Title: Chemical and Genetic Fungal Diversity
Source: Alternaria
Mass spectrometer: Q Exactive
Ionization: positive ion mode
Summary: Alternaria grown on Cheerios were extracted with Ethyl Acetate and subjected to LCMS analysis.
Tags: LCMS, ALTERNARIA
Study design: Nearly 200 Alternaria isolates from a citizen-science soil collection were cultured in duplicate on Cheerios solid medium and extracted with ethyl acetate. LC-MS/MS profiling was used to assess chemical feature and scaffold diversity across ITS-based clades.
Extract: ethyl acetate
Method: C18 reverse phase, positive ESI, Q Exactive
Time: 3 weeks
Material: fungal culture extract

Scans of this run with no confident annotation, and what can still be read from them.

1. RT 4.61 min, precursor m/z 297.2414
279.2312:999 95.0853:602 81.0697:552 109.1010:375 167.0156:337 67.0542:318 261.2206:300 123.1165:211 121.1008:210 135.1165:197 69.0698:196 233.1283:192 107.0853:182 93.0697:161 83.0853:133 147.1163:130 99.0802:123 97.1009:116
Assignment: Mass differences fit H2O to 279.2312, 2 H2O to 261.2206. Small ions: 135.1165 C10H15+, 123.1165 C9H15+, 121.1008 C9H13+, 109.1010 C8H13+, 107.0853 C8H11+, 99.0802 C6H11O+, 97.1009 C7H13+, 95.0853 C7H11+, 93.0697 C7H9+, 83.0853 C6H11+, 81.0697 C6H9+, 69.0698 C5H9+, 67.0542 C5H7+.

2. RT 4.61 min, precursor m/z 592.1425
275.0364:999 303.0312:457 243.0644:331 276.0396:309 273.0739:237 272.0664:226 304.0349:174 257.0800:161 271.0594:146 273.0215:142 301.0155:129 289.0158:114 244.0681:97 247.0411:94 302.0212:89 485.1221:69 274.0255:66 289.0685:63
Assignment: Ion formula probably C30H26NO12+. (p = 0.76).
Annotated peaks: 485.1221 C28H21O8+ loss of C2H5NO4 | 272.0664 C15H12O5+• | 271.0594 C15H11O5+ | 257.0800 C15H13O4+ | 243.0644 C14H11O4+

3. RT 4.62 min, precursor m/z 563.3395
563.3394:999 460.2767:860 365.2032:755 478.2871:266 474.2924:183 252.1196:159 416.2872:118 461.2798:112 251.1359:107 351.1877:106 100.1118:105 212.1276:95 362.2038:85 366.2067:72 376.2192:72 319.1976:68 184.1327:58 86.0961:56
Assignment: C27H48N4NaO7+; most likely C27H48N4O7 as [M+Na]+. No structure assigned. (p = 0.81).
Annotated peaks: 563.3394 C27H48N4NaO7+ precursor | 478.2871 C23H41N3NaO6+ loss of C4H7NO | 474.2924 C24H41N3NaO5+ loss of C3H7NO2 | 460.2767 C23H39N3NaO5+ loss of C4H9NO2 | 416.2872 C22H39N3NaO3+ loss of C5H9NO4 | 376.2192 C18H31N3NaO4+ loss of C9H17NO3 | 362.2038 C17H29N3NaO4+ | 252.1196 C11H19NNaO4+ | 251.1359 C11H20N2NaO3+ | 212.1276 C11H18NO3+ | 184.1327 C10H18NO2+ | 100.1118 C6H14N+ | 86.0961 C5H12N+

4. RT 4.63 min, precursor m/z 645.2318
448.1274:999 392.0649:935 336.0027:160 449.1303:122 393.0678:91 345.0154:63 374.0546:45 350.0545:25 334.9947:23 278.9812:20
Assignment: Ion formula probably C33H39O13+. The selected precursor is its M+2 isotope peak.

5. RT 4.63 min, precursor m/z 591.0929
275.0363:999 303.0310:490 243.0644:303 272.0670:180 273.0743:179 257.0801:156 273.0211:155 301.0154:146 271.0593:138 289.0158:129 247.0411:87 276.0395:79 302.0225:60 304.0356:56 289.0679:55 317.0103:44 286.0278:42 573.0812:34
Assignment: Ion formula probably C30H23O11S+. This scan alone may not settle the call. (p = 0.67).
Annotated peaks: 317.0103 C15H9O6S+ | 303.0310 C15H11O5S+ | 301.0154 C15H9O5S+ | 289.0679 C19H13OS+ | 289.0158 C14H9O5S+ | 275.0363 C14H11O4S+ | 273.0743 C15H13O5+ | 273.0211 C14H9O4S+ | 272.0670 C15H12O5+• | 271.0593 C15H11O5+ | 257.0801 C15H13O4+ | 247.0411 C13H11O3S+ | 243.0644 C14H11O4+

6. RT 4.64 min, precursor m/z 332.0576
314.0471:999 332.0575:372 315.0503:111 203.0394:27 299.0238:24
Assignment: Ion formula probably C16H14NO5S+. (p = 0.51).
Annotated peaks: 332.0575 C16H14NO5S+ precursor | 314.0471 C16H12NO4S+ loss of H2O
Candidates for C16H13NO5S [M+H]+, with the chance of each: Altenusinoide B, COc1cc(O)c(C(=O)O)c(-c2cc(O)c3ncsc3c2C)c1 (0.17) | Altenusinoide A, COc1cc(O)c(C(=O)O)c(-c2c(C)cc(O)c3ncsc23)c1 (0.10) | something else (0.73)

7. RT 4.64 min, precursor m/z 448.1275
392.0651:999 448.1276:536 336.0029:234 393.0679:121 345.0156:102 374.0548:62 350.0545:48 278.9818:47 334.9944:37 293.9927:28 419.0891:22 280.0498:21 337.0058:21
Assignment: Likely metal adduct ion. (p = 0.50)

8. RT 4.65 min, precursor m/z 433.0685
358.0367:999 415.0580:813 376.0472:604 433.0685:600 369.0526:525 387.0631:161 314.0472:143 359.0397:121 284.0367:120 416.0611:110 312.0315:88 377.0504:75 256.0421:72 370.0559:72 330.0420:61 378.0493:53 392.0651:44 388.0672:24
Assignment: Probably not a sample metabolite as such: iron adduct ion, FeC18H21N2O7+. (p = 0.57)

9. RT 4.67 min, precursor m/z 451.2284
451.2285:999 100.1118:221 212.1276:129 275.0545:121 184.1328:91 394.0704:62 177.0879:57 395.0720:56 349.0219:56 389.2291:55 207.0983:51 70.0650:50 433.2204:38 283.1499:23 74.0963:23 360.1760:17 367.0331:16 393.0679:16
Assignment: Small ions: 100.1118 C6H14N+, 74.0963 C4H12N+, 70.0650 C4H8N+. Commonly read as 70.0650 (proline immonium), though other structures fit.

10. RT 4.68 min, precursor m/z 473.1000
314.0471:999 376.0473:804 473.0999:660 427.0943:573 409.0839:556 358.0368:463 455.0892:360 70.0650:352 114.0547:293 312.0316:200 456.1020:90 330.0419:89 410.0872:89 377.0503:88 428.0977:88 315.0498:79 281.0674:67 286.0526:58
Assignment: C22H21N2O8S+; most likely C22H20N2O8S as [M+H]+. No structure assigned. (p = 0.81).
Annotated peaks: 473.0999 C22H21N2O8S+ precursor | 455.0892 C22H19N2O7S+ loss of H2O | 427.0943 C21H19N2O6S+ loss of CH2O2 | 409.0839 C21H17N2O5S+ loss of CH2O2 + H2O | 376.0473 C17H14NO7S+ loss of C5H7NO | 358.0368 C17H12NO6S+ loss of C5H9NO2 | 330.0419 C16H12NO5S+ loss of C6H9NO3 | 314.0471 C16H12NO4S+ loss of C6H9NO4 | 312.0316 C16H10NO4S+ loss of C6H11NO4 | 286.0526 C15H12NO3S+ loss of C7H9NO5 | 114.0547 C5H8NO2+ | 70.0650 C4H8N+

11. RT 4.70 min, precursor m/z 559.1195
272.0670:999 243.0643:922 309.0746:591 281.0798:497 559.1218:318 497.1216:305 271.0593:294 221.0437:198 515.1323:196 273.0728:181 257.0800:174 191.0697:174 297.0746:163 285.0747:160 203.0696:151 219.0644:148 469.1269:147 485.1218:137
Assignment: C30H23O11+; most likely C30H22O11 as [M+H]+. No structure assigned. (p = 0.81).
Annotated peaks: 559.1218 C30H23O11+ precursor | 515.1323 C29H23O9+ loss of CO2 | 497.1216 C29H21O8+ loss of CH2O3 | 485.1218 C28H21O8+ loss of C2H2O3 | 469.1269 C28H21O7+ loss of C2H2O4 | 309.0746 C18H13O5+ | 297.0746 C17H13O5+ | 285.0747 C16H13O5+ | 281.0798 C17H13O4+ | 272.0670 C15H12O5+• | 271.0593 C15H11O5+ | 257.0800 C15H13O4+ | 243.0643 C14H11O4+ | 221.0437 C11H9O5+ | 219.0644 C12H11O4+ | 203.0696 C12H11O3+ | 191.0697 C11H11O3+

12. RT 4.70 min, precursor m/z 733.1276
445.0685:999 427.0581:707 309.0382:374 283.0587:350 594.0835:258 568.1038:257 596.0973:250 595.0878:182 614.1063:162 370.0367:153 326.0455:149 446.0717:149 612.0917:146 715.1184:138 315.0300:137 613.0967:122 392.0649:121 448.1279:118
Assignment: Tentative formulas, best first: C26H29N4O21+ (score 0.12, explains 100%). Mass differences fit H2O to 715.1184.

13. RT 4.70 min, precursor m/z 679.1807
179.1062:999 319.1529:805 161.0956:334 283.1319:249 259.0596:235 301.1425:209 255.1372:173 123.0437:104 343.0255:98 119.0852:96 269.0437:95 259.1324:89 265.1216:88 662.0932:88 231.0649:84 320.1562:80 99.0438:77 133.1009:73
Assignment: Tentative formulas, best first: C26H35N2O19+ (score 0.47, explains 96%); C29H36NaO17+ (score 0.09, explains 96%). Small ions: 133.1009 C10H13+, 123.0437 C7H7O2+, 119.0852 C9H11+, 99.0438 C5H7O2+.

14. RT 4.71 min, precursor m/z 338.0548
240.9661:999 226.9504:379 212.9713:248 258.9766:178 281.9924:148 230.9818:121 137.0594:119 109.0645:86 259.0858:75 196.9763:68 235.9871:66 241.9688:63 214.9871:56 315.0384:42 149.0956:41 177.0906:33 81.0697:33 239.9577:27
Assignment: Likely inorganic or metal-containing ion. This scan alone may not settle the call. (p = 0.78)

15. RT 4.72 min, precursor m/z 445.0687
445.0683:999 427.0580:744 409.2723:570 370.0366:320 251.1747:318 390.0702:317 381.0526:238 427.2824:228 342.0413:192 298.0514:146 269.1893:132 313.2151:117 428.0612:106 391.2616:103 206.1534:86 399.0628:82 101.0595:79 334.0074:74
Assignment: Ion formula probably C20H17N2O8S+.
